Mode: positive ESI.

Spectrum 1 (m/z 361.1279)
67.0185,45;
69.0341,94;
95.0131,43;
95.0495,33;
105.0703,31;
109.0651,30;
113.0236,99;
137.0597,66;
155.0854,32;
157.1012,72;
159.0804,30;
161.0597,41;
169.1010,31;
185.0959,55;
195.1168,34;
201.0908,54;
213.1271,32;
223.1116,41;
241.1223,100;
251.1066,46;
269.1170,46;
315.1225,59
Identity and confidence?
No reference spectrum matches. No formula scored well. By mass alone: 169.1010 C13H13+, 159.0804 C11H11O+, 157.1012 C12H13+, 155.0854 C12H11+, 113.0236 C5H5O3+, 109.0651 C7H9O+, 105.0703 C8H9+, 95.0495 C6H7O+, 95.0131 C5H3O2+. Eluted at 2.4 min.

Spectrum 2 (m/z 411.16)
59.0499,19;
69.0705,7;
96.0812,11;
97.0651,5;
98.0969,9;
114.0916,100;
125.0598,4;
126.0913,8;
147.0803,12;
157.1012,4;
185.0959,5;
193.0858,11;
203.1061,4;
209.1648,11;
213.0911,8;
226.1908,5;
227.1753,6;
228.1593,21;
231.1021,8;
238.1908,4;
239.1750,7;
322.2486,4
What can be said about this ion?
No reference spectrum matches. No formula scored well. By mass alone: 147.0803 C10H11O+, 126.0913 C7H12NO+, 114.0916 C6H12NO+, 98.0969 C6H12N+, 97.0651 C6H9O+, 96.0812 C6H10N+, 69.0705 C5H9+. Eluted at 2.4 min.

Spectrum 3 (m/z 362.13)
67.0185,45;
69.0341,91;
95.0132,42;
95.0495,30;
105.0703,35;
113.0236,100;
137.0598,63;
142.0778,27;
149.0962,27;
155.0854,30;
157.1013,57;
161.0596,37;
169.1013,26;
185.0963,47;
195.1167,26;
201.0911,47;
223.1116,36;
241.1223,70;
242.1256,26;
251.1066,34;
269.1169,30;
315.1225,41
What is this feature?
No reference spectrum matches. No formula scored well. By mass alone: 169.1013 C13H13+, 157.1013 C12H13+, 155.0854 C12H11+, 149.0962 C10H13O+, 113.0236 C5H5O3+, 105.0703 C8H9+, 95.0495 C6H7O+, 95.0132 C5H3O2+. Eluted at 2.4 min.

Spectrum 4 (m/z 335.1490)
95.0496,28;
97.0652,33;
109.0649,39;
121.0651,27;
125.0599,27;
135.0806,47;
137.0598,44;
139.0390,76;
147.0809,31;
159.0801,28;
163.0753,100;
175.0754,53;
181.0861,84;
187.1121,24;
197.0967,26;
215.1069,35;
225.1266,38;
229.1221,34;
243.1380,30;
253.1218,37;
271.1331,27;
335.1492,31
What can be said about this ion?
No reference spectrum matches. No formula scored well. By mass alone: 139.0390 C7H7O3+, 135.0806 C9H11O+, 125.0599 C7H9O2+, 121.0651 C8H9O+, 109.0649 C7H9O+, 97.0652 C6H9O+, 95.0496 C6H7O+. Eluted at 2.5 min.

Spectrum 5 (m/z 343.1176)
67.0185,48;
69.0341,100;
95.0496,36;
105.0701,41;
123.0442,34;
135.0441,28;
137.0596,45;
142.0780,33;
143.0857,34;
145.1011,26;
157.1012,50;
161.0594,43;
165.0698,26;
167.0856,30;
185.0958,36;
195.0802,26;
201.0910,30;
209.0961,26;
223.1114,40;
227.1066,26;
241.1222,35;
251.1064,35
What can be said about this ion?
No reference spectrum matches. No formula scored well. By mass alone: 157.1012 C12H13+, 145.1011 C11H13+, 143.0857 C11H11+, 123.0442 C7H7O2+, 105.0701 C8H9+, 95.0496 C6H7O+. Eluted at 2.5 min.

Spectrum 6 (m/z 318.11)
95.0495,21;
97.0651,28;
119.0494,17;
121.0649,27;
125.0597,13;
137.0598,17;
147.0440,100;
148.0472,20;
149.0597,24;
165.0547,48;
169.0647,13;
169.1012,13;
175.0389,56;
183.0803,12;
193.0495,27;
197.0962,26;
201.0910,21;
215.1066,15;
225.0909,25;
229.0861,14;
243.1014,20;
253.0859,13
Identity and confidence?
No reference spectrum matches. No formula scored well. By mass alone: 169.1012 C13H13+, 125.0597 C7H9O2+, 121.0649 C8H9O+, 97.0651 C6H9O+, 95.0495 C6H7O+. Eluted at 2.5 min.

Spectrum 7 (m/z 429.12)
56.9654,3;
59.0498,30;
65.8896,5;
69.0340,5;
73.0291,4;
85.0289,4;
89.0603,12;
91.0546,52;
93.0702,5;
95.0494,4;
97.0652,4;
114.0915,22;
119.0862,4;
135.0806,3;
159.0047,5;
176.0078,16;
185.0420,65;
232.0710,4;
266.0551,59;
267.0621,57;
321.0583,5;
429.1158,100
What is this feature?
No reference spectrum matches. No formula scored well. By mass alone: 135.0806 C9H11O+, 119.0862 C9H11+, 114.0915 C6H12NO+, 97.0652 C6H9O+, 95.0494 C6H7O+, 93.0702 C7H9+, 91.0546 C7H7+, 89.0603 C4H9O2+, 85.0289 C4H5O2+, 69.0340 C4H5O+. Possible markers: 91.0546 (benzyl or tropylium), 89.0603 (polyethylene glycol unit). Eluted at 2.5 min.

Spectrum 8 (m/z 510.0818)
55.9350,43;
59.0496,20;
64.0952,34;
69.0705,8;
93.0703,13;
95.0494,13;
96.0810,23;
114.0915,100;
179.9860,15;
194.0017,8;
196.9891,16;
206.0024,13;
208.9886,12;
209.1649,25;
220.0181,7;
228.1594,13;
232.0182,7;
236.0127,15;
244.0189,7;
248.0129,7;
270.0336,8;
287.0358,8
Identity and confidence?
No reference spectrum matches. No formula scored well. By mass alone: 114.0915 C6H12NO+, 96.0810 C6H10N+, 95.0494 C6H7O+, 93.0703 C7H9+, 69.0705 C5H9+, 59.0496 C3H7O+. Eluted at 2.5 min.

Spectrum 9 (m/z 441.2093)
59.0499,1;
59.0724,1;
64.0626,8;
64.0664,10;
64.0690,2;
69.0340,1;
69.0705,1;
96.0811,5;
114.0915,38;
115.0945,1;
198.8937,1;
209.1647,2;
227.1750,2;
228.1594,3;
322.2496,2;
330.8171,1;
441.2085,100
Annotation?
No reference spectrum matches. No formula scored well. By mass alone: 114.0915 C6H12NO+, 96.0811 C6H10N+. Eluted at 2.5 min.

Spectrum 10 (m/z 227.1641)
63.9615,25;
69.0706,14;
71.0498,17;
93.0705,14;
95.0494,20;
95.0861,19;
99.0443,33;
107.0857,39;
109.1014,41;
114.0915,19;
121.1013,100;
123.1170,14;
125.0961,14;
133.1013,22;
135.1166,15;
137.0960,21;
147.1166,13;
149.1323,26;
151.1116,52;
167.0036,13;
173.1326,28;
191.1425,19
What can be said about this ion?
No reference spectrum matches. No formula scored well. By mass alone: 151.1116 C10H15O+, 149.1323 C11H17+, 137.0960 C9H13O+, 135.1166 C10H15+, 125.0961 C8H13O+, 123.1170 C9H15+, 109.1014 C8H13+, 107.0857 C8H11+, 99.0443 C5H7O2+, 95.0861 C7H11+, 95.0494 C6H7O+, 93.0705 C7H9+. Eluted at 2.5 min.

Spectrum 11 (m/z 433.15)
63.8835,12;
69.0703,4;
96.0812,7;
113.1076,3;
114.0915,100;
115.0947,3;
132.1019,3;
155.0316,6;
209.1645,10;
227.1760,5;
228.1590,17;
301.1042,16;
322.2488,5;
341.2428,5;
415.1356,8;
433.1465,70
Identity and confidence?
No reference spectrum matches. No formula scored well. By mass alone: 114.0915 C6H12NO+, 96.0812 C6H10N+. Eluted at 2.6 min.

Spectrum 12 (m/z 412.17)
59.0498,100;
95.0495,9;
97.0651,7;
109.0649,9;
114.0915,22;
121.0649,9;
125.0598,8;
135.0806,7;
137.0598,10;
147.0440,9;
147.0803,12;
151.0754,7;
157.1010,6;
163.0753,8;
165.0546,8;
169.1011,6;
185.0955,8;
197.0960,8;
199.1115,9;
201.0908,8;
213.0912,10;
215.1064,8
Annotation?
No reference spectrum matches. No formula scored well. By mass alone: 169.1011 C13H13+, 147.0803 C10H11O+, 135.0806 C9H11O+, 125.0598 C7H9O2+, 121.0649 C8H9O+, 114.0915 C6H12NO+, 109.0649 C7H9O+, 97.0651 C6H9O+, 95.0495 C6H7O+. Eluted at 2.6 min.

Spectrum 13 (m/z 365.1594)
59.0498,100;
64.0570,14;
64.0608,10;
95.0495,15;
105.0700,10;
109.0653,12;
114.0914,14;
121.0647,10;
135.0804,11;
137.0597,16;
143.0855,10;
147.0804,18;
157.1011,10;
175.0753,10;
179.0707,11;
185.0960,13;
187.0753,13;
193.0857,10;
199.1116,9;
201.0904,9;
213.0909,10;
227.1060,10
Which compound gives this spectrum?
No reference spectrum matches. No formula scored well. By mass alone: 157.1011 C12H13+, 147.0804 C10H11O+, 143.0855 C11H11+, 135.0804 C9H11O+, 121.0647 C8H9O+, 114.0914 C6H12NO+, 109.0653 C7H9O+, 105.0700 C8H9+, 95.0495 C6H7O+. Eluted at 2.6 min.

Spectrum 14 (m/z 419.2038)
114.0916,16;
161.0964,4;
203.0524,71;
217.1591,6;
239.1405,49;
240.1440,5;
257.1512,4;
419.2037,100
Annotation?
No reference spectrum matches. No formula scored well. By mass alone: 114.0916 C6H12NO+. Eluted at 2.6 min.

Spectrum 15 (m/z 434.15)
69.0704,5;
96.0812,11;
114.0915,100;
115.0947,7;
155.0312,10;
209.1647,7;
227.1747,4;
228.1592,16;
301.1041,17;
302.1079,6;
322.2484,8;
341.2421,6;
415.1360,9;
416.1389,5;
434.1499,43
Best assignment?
Best ion formula, uncertain: C20H26NaO9+. What was isolated is the M+1 isotope of that ion. Eluted at 2.6 min.

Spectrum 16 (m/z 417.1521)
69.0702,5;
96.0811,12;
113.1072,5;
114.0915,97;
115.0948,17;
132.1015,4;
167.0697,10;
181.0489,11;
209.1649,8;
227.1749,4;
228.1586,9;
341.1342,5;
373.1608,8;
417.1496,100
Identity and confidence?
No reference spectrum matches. No formula scored well. By mass alone: 114.0915 C6H12NO+, 96.0811 C6H10N+. Eluted at 2.6 min.

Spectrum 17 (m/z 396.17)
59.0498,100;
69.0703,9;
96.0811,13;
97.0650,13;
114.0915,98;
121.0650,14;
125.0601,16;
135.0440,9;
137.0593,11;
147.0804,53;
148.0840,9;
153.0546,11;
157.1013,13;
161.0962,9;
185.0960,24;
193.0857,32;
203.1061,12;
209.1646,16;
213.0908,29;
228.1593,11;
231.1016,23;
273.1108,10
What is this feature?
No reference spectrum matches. No formula scored well. By mass alone: 157.1013 C12H13+, 153.0546 C8H9O3+, 147.0804 C10H11O+, 125.0601 C7H9O2+, 121.0650 C8H9O+, 114.0915 C6H12NO+, 97.0650 C6H9O+, 96.0811 C6H10N+, 69.0703 C5H9+. Eluted at 2.6 min.

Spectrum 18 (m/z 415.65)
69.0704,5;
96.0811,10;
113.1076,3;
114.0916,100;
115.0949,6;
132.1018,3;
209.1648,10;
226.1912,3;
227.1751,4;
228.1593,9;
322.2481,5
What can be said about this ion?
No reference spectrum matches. No formula scored well. By mass alone: 114.0916 C6H12NO+, 96.0811 C6H10N+. Eluted at 2.7 min.

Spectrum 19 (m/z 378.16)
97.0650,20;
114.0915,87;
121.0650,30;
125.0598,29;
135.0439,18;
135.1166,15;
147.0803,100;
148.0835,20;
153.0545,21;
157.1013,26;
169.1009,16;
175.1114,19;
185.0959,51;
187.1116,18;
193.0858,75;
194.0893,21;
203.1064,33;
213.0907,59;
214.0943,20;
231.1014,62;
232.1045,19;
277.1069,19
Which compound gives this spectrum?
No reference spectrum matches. No formula scored well. By mass alone: 157.1013 C12H13+, 153.0545 C8H9O3+, 147.0803 C10H11O+, 135.1166 C10H15+, 125.0598 C7H9O2+, 121.0650 C8H9O+, 114.0915 C6H12NO+, 97.0650 C6H9O+. Eluted at 2.7 min.

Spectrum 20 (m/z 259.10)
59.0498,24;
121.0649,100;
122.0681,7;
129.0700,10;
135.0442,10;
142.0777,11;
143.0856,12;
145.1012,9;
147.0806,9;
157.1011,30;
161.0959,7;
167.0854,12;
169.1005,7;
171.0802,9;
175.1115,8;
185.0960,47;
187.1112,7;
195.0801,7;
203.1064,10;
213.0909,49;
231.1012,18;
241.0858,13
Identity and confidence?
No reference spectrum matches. No formula scored well. By mass alone: 157.1011 C12H13+, 145.1012 C11H13+, 143.0856 C11H11+, 129.0700 C10H9+, 121.0649 C8H9O+. Eluted at 2.7 min.

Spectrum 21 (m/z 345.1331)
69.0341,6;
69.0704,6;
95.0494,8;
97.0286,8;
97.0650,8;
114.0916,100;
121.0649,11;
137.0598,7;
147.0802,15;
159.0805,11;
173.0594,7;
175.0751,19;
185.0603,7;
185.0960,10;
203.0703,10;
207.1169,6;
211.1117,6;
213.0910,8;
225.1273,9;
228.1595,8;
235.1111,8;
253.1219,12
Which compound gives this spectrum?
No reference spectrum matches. No formula scored well. By mass alone: 159.0805 C11H11O+, 121.0649 C8H9O+, 114.0916 C6H12NO+, 97.0650 C6H9O+, 97.0286 C5H5O2+, 95.0494 C6H7O+, 69.0704 C5H9+. Eluted at 2.7 min.

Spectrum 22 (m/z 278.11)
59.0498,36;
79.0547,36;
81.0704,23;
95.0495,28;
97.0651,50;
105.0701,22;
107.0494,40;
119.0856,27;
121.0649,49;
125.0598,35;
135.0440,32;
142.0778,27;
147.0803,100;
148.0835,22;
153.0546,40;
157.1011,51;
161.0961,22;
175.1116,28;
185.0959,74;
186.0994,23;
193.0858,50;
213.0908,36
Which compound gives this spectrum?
Likely formula C15H16O5 ([M+H]+, ion C15H17O5+). What was isolated is the M+1 isotope of that ion. Confidence 0.91. Eluted at 2.7 min.

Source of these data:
Organism or sample type: Euphorbiaceae
Acquired on: Q-Exactive Plus
Preparation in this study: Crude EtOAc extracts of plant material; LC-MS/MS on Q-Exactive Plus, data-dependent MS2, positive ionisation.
Extract: ethyl acetate
Method: Q-Exactive Plus, ddMS2, positive mode
Setting: New Caledonia
Material: plant crude extract
Study: New Caledonian Euphorbiaceae part2
MassIVE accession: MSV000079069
